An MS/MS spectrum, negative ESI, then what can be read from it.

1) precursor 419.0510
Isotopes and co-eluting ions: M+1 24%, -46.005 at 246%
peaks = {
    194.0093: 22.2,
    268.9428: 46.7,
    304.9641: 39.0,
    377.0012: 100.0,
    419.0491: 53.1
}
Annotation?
Reads as inorganic or metal-containing ion. A better scan would help confirm this. Confidence 0.78. Retention time: 3.0 min.

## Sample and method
Species: Homo sapiens
MS platform: Thermo Scientific Q Exactive Orbitrap
Material: cerebrospinal fluid
Clinical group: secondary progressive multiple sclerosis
Method: lipidomics negative mode
Treatment: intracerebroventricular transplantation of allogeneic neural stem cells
Time: run-in start (before transplantation)
Run details: time group: START
Study: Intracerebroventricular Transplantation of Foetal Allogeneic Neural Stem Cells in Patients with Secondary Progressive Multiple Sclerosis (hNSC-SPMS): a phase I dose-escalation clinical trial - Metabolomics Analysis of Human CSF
